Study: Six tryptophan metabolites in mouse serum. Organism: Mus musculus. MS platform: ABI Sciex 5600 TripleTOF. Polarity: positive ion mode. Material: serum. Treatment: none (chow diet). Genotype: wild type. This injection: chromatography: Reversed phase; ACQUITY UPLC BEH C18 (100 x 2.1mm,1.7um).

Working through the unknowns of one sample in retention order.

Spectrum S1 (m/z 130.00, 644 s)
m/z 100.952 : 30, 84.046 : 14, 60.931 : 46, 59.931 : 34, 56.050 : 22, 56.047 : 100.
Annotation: Likely inorganic or metal-containing ion. This scan alone may not settle the call.

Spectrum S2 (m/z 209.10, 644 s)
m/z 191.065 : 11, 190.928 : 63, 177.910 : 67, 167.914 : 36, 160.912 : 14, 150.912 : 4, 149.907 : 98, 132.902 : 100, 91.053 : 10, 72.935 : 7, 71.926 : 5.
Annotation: Likely inorganic or metal-containing ion.

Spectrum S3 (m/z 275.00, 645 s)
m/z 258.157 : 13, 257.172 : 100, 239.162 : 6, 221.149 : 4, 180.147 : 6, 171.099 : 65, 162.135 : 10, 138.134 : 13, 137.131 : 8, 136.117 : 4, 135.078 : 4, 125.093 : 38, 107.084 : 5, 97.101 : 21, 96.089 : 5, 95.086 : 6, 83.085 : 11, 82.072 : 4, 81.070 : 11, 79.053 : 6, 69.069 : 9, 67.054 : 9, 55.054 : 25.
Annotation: Small ions: 69.069 C5H9+, 55.054 C4H7+.

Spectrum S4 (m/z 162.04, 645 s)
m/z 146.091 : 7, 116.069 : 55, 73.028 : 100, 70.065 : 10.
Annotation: Small ions: 73.028 C3H5O2+.

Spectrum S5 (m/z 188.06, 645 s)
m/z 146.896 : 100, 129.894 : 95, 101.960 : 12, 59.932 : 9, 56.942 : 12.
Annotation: Likely inorganic or metal-containing ion.

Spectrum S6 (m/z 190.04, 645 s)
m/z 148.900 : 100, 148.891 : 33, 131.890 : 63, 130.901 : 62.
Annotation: Likely inorganic or metal-containing ion. This scan alone may not settle the call.

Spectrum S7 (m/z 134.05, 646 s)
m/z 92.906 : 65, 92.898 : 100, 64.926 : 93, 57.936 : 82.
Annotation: Likely inorganic or metal-containing ion. This scan alone may not settle the call.

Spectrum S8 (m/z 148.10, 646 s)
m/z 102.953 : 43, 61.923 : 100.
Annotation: Likely inorganic or metal-containing ion. This scan alone may not settle the call.

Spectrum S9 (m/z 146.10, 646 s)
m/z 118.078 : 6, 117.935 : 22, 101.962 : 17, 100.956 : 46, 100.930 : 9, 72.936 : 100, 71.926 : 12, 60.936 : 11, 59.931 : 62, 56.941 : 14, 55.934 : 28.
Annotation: Likely inorganic or metal-containing ion.

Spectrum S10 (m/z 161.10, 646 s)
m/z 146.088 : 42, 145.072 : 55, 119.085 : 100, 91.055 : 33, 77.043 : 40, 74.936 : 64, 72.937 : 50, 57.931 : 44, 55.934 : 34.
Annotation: Likely inorganic or metal-containing ion. This scan alone may not settle the call.

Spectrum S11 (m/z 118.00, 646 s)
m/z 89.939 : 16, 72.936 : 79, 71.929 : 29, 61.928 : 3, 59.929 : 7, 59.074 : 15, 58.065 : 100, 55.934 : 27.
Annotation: Likely inorganic or metal-containing ion.

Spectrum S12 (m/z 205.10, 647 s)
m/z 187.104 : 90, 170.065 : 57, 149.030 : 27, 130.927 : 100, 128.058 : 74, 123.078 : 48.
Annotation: Likely inorganic or metal-containing ion. This scan alone may not settle the call.

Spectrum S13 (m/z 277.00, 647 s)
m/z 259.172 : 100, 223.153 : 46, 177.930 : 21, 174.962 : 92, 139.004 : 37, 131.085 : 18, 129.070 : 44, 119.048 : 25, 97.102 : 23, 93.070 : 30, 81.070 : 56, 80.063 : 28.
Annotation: Likely inorganic or metal-containing ion. This scan alone may not settle the call.

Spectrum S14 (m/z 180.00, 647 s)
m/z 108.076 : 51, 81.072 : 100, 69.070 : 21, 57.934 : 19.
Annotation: Likely inorganic or metal-containing ion. This scan alone may not settle the call.

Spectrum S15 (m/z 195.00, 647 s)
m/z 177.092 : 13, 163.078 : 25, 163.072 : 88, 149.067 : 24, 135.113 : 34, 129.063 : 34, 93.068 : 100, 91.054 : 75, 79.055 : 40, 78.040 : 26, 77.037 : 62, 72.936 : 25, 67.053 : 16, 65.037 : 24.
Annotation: Not annotated.
